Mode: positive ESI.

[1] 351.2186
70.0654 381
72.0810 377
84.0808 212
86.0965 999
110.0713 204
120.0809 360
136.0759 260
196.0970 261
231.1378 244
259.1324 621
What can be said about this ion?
By mass alone: 120.0809 C8H10N+, 86.0965 C5H12N+, 84.0808 C5H10N+, 72.0810 C4H10N+, 70.0654 C4H8N+. Often a marker: 120.0809 (phenylalanine immonium), 86.0965 (leucine or isoleucine immonium), 84.0808 (lysine or pipecolate immonium); isomers are possible. Retention 157 s.

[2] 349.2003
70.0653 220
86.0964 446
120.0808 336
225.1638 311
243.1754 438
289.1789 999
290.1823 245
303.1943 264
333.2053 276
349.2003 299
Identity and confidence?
Mass differences fit CH2O2 to 303.1943, C2H4O2 to 289.1789. By mass alone: 120.0808 C8H10N+, 86.0964 C5H12N+, 70.0653 C4H8N+. Often a marker: 120.0808 (phenylalanine immonium), 86.0964 (leucine or isoleucine immonium), 70.0653 (proline immonium); isomers are possible. Retention 167 s.

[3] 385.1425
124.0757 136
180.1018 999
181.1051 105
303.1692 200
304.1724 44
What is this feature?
Tentative formulas, best first: C17H25N2O6S+ (score 0.23, explains 88%). Retention 163 s.

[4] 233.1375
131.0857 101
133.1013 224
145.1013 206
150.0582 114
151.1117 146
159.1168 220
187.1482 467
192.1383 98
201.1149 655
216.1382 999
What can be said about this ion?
C11H21O5+; most likely C11H20O5 as [M+H]+. No structure assigned. Much of the strong signal is not assigned to this ion. Retention 168 s.

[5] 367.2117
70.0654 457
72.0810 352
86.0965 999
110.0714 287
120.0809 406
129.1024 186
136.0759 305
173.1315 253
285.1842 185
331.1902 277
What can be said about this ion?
Mass differences fit 2 H2O to 331.1902. By mass alone: 120.0809 C8H10N+, 86.0965 C5H12N+, 72.0810 C4H10N+, 70.0654 C4H8N+. Often a marker: 120.0809 (phenylalanine immonium), 86.0965 (leucine or isoleucine immonium), 70.0654 (proline immonium); isomers are possible. Tentative formulas, best first: C21H27N4O2+ (score 0.24, explains 93%). Retention 155 s.

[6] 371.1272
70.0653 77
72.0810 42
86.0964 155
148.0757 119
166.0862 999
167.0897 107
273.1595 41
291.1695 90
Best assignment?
By mass alone: 86.0964 C5H12N+, 70.0653 C4H8N+. Often a marker: 86.0964 (leucine or isoleucine immonium); isomers are possible. Tentative formulas, best first: C16H23N2O6S+ (score 0.19, explains 91%). Retention 157 s.

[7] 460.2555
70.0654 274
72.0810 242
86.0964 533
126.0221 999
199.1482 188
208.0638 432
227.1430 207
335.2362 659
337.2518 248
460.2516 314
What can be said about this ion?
Best ion formula, uncertain: C26H38NO4S+. Retention 170 s.
Peak assignments: 70.0654 C4H8N+; 72.0810 C4H10N+; 86.0964 C5H12N+; 126.0221 C2H8NO3S+; 199.1482 C15H19+; 208.0638 C7H14NO4S+; 227.1430 C16H19O+; 335.2362 C24H31O+; 337.2518 C24H33O+; 460.2516 C26H38NO4S+ (precursor)

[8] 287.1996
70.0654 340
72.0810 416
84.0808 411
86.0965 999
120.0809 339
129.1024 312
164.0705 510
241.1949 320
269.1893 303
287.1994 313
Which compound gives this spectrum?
Mass differences fit H2O to 269.1893, CH2O2 to 241.1949. By mass alone: 86.0965 C5H12N+, 84.0808 C5H10N+, 72.0810 C4H10N+, 70.0654 C4H8N+. Often a marker: 86.0965 (leucine or isoleucine immonium), 84.0808 (lysine or pipecolate immonium), 70.0654 (proline immonium); isomers are possible. Retention 160 s.

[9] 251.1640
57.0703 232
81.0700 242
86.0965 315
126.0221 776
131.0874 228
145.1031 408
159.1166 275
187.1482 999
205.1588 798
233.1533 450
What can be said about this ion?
Mass differences fit H2O to 233.1533, CH2O2 to 205.1588, CH2O2 + H2O to 187.1482. By mass alone: 159.1166 C12H15+, 86.0965 C5H12N+, 81.0700 C6H9+, 57.0703 C4H9+. Often a marker: 86.0965 (leucine or isoleucine immonium); isomers are possible. Retention 167 s.

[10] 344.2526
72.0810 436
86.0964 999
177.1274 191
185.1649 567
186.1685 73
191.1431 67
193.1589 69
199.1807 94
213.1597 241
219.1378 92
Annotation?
Best ion formula, uncertain: C17H34N3O4+. A better scan would help confirm this. Retention 167 s.
Peak assignments: 72.0810 C4H10N+; 86.0964 C5H12N+; 177.1274 C12H17O+; 185.1649 C10H21N2O+; 193.1589 C13H21O+; 199.1807 C11H23N2O+; 213.1597 C11H21N2O2+; 219.1378 C14H19O2+

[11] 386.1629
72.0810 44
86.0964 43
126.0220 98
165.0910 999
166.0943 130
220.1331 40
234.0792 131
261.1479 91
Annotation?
Tentatively alpha-CEHC taurine, Cc1c(C)c2c(c(C)c1O)CCC(C)(CCC(=O)NCCS(=O)(=O)O)O2 (C18H27NO6S, [M+H]+). Likely class: Benzopyrans. Retention 168 s.
Peak assignments: 72.0810 C4H10N+; 86.0964 C5H12N+; 126.0220 C2H8NO3S+; 165.0910 C10H13O2+; 220.1331 C13H18NO2+; 234.0792 C9H16NO4S+; 261.1479 C16H21O3+
Possible structures for C18H27NO6S [M+H]+ (probability): 0.68 alpha-CEHC taurine, Cc1c(C)c2c(c(C)c1O)CCC(C)(CCC(=O)NCCS(=O)(=O)O)O2; 0.32 not listed

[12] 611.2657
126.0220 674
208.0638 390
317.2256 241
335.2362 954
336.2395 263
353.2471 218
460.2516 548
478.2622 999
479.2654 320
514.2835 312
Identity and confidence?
C26H47N2O10S2+; most likely C26H43NO10S2 as [M+NH4]+. No structure assigned. Likely class: Steroids and steroid derivatives. Retention 165 s.
Peak assignments: 126.0220 C2H8NO3S+; 208.0638 C7H14NO4S+; 514.2835 C26H44NO7S+

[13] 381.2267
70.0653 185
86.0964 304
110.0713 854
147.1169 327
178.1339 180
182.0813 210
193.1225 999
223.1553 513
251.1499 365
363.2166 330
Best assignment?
Mass differences fit H2O to 363.2166. By mass alone: 147.1169 C11H15+, 86.0964 C5H12N+, 70.0653 C4H8N+. Often a marker: 86.0964 (leucine or isoleucine immonium), 70.0653 (proline immonium); isomers are possible. Tentative formulas, best first: C22H29N4O2+ (score 0.08, explains 88%). Retention 160 s.

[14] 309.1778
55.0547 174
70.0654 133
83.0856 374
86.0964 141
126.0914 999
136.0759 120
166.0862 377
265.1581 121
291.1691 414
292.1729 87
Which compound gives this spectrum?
Mass differences fit H2O to 291.1691. By mass alone: 86.0964 C5H12N+, 83.0856 C6H11+, 70.0654 C4H8N+, 55.0547 C4H7+. Tentative formulas, best first: C14H26N2NaO4+ (score 0.10, explains 81%). Retention 168 s.

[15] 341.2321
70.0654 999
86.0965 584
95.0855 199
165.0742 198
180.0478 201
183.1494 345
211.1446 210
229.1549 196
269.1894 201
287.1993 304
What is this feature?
Mass differences fit 3 H2O to 287.1993. By mass alone: 95.0855 C7H11+, 86.0965 C5H12N+, 70.0654 C4H8N+. Often a marker: 86.0965 (leucine or isoleucine immonium), 70.0654 (proline immonium); isomers are possible. Retention 170 s.

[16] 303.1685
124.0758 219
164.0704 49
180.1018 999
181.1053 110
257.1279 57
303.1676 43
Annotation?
Best ion formula, uncertain: C17H23N2O3+. Retention 164 s.
Peak assignments: 124.0758 C7H10NO+; 164.0704 C9H10NO2+; 180.1018 C10H14NO2+; 257.1279 C15H17N2O2+; 303.1676 C17H23N2O3+ (precursor)

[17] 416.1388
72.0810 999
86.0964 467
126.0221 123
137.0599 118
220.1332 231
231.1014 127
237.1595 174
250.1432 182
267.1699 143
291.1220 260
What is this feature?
Best ion formula, uncertain: C18H26NO8S+. A better scan would help confirm this. Retention 170 s.
Peak assignments: 72.0810 C4H10N+; 86.0964 C5H12N+; 126.0221 C2H8NO3S+; 137.0599 C8H9O2+; 220.1332 C13H18NO2+; 231.1014 C14H15O3+; 250.1432 C14H20NO3+; 291.1220 C16H19O5+
Possible structures for C18H25NO8S [M+H]+ (probability): 0.11 COC1=C(OC)C(=O)C(CC=C(C)CCC(=O)NCCS(=O)(=O)O)=C(C)C1=O (in silico); 0.89 not listed

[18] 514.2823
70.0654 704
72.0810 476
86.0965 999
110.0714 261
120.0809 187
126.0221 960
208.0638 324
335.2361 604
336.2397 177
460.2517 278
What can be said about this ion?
C26H44NO7S+; most likely C26H43NO7S as [M+H]+. No structure assigned. Likely class: Steroids and steroid derivatives. A better scan would help confirm this. Retention 160 s.
Peak assignments: 70.0654 C4H8N+; 72.0810 C4H10N+; 86.0965 C5H12N+; 120.0809 C8H10N+; 126.0221 C2H8NO3S+; 208.0638 C7H14NO4S+; 335.2361 C24H31O+; 460.2517 C26H38NO4S+

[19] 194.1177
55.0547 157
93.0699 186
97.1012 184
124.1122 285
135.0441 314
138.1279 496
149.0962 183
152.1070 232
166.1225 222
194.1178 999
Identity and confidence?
Best ion formula, uncertain: C11H16NO2+. Retention 156 s.
Peak assignments: 55.0547 C4H7+; 93.0699 C7H9+; 97.1012 C7H13+; 124.1122 C8H14N+; 135.0441 C8H7O2+; 138.1279 C9H16N+; 149.0962 C10H13O+; 152.1070 C9H14NO+; 166.1225 C10H16NO+; 194.1178 C11H16NO2+ (precursor)

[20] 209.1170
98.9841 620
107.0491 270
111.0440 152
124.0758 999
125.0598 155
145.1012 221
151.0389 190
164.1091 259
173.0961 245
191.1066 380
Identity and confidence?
The ion is C12H17O3+. Retention 167 s.
Peak assignments: 107.0491 C7H7O+; 111.0440 C6H7O2+; 125.0598 C7H9O2+; 145.1012 C11H13+; 151.0389 C8H7O3+; 173.0961 C12H13O+; 191.1066 C12H15O2+

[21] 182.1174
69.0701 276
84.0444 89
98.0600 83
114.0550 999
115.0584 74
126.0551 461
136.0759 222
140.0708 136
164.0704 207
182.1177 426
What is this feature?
C10H16NO2+; most likely C10H15NO2 as [M+H]+. No structure assigned. Retention 169 s.
Peak assignments: 69.0701 C5H9+; 84.0444 C4H6NO+; 98.0600 C5H8NO+; 114.0550 C5H8NO2+; 126.0551 C6H8NO2+; 136.0759 C8H10NO+; 140.0708 C7H10NO2+; 182.1177 C10H16NO2+ (precursor)

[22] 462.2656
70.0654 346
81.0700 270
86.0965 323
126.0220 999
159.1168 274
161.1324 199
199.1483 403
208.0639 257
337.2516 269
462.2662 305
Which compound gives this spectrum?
Best ion formula, uncertain: C26H40NO4S+. Retention 166 s.
Peak assignments: 70.0654 C4H8N+; 81.0700 C6H9+; 86.0965 C5H12N+; 126.0220 C2H8NO3S+; 159.1168 C12H15+; 161.1324 C12H17+; 199.1483 C15H19+; 208.0639 C7H14NO4S+; 337.2516 C24H33O+; 462.2662 C26H40NO4S+ (precursor)

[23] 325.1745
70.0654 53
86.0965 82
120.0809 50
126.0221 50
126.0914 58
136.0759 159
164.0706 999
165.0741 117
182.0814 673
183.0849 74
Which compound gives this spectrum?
Best ion formula, uncertain: C16H25N2O5+. The call may need more than this one scan. Retention 161 s.
Peak assignments: 70.0654 C4H8N+; 86.0965 C5H12N+; 120.0809 C8H10N+; 126.0914 C7H12NO+; 136.0759 C8H10NO+; 164.0706 C9H10NO2+; 182.0814 C9H12NO3+

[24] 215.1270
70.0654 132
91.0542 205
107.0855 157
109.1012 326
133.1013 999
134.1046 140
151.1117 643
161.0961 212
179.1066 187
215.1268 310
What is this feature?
Mass differences fit 2 H2O to 179.1066, 3 H2O to 161.0961, CH2O2 + H2O to 151.1117. By mass alone: 109.1012 C8H13+, 107.0855 C8H11+, 70.0654 C4H8N+. Retention 166 s.

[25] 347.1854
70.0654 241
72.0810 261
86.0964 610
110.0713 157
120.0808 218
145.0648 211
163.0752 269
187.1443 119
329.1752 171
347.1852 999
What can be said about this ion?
Mass differences fit H2O to 329.1752. By mass alone: 120.0808 C8H10N+, 86.0964 C5H12N+, 72.0810 C4H10N+, 70.0654 C4H8N+. Often a marker: 120.0808 (phenylalanine immonium), 86.0964 (leucine or isoleucine immonium), 70.0654 (proline immonium); isomers are possible. Retention 156 s.

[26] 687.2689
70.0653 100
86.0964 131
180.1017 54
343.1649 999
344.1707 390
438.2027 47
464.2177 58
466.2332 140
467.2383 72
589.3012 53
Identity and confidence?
By mass alone: 86.0964 C5H12N+, 70.0653 C4H8N+. Retention 169 s.

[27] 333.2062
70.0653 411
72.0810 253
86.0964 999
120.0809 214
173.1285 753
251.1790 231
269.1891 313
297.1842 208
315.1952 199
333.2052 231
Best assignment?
Mass differences fit H2O to 315.1952, 2 H2O to 297.1842, CH2O2 + H2O to 269.1891. By mass alone: 120.0809 C8H10N+, 86.0964 C5H12N+, 72.0810 C4H10N+, 70.0653 C4H8N+. Often a marker: 120.0809 (phenylalanine immonium), 86.0964 (leucine or isoleucine immonium), 70.0653 (proline immonium); isomers are possible. Retention 154 s.

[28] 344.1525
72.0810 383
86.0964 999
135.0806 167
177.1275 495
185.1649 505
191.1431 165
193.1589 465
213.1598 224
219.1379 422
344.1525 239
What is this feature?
C16H26NO5S+; most likely C16H25NO5S as [M+H]+. No structure assigned. Retention 164 s.
Peak assignments: 72.0810 C4H10N+; 86.0964 C5H12N+; 135.0806 C9H11O+; 177.1275 C12H17O+; 191.1431 C13H19O+; 193.1589 C13H21O+; 219.1379 C14H19O2+; 344.1525 C16H26NO5S+ (precursor)

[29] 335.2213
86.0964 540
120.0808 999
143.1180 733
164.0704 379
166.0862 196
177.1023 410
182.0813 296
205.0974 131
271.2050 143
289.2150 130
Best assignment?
Mass differences fit CH2O2 to 289.2150, CH2O2 + H2O to 271.2050. By mass alone: 120.0808 C8H10N+, 86.0964 C5H12N+. Often a marker: 120.0808 (phenylalanine immonium), 86.0964 (leucine or isoleucine immonium); isomers are possible. Retention 169 s.

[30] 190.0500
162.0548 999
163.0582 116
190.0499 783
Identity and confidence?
Likely Kynurenic acid, O=C(O)c1cc(=O)c2ccccc2[nH]1 (C10H7NO3, [M+H]+). Likely class: Quinolines and derivatives. Retention 165 s.
Peak assignments: 162.0548 C9H8NO2+; 190.0499 C10H8NO3+ (precursor)
Possible structures for C10H7NO3 [M+H]+ (probability): 0.79 Kynurenic acid, O=C(O)c1cc(=O)c2ccccc2[nH]1; 0.05 8-hydroxy-2-quinolinecarboxylic acid, O=C(O)c1ccc2cccc(O)c2n1; 0.16 not listed

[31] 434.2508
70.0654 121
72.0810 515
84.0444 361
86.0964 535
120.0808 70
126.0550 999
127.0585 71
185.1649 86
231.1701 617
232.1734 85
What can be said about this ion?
C19H36N3O8+; most likely C19H35N3O8 as [M+H]+. No structure assigned. Retention 156 s.
Peak assignments: 70.0654 C4H8N+; 72.0810 C4H10N+; 84.0444 C4H6NO+; 86.0964 C5H12N+; 120.0808 C8H10N+; 126.0550 C6H8NO2+; 185.1649 C10H21N2O+; 231.1701 C11H23N2O3+

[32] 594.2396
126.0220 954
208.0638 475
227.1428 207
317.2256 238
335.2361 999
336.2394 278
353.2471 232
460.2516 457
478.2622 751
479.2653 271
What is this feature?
C26H44NO10S2+; most likely C26H43NO10S2 as [M+H]+. No structure assigned. Likely class: Steroids and steroid derivatives. Retention 165 s.
Peak assignments: 126.0220 C2H8NO3S+; 208.0638 C7H14NO4S+; 227.1428 C16H19O+; 317.2256 C24H29+; 335.2361 C24H31O+; 353.2471 C24H33O2+

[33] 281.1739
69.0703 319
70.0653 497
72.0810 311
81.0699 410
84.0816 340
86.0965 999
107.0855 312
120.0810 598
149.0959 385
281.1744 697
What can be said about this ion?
By mass alone: 120.0810 C8H10N+, 107.0855 C8H11+, 86.0965 C5H12N+, 84.0816 C5H10N+, 81.0699 C6H9+, 72.0810 C4H10N+, 70.0653 C4H8N+, 69.0703 C5H9+. Often a marker: 120.0810 (phenylalanine immonium), 86.0965 (leucine or isoleucine immonium), 84.0816 (lysine or pipecolate immonium); isomers are possible. Retention 165 s.

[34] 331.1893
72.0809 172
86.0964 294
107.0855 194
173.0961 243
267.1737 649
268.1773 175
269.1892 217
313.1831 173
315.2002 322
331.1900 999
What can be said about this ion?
Mass differences fit CH2O2 + H2O to 267.1737. By mass alone: 107.0855 C8H11+, 86.0964 C5H12N+, 72.0809 C4H10N+. Often a marker: 86.0964 (leucine or isoleucine immonium); isomers are possible. Retention 168 s.

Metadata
Source: Mus musculus
Mass spectrometer: Q-Exactive
Preparation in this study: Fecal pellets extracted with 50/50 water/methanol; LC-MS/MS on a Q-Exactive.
Latitude and longitude as deposited: 32.84 N, 117.26 W
Material: feces
Time: collection 13
Cage: 3
Genotype: LDLR knockout
Setting: On counter
Dose: 8 weeks
Treatment: room air control
Medium: high-fat diet
Extract: 50/50 water/methanol
Title: Mouse Fecal Metabolites
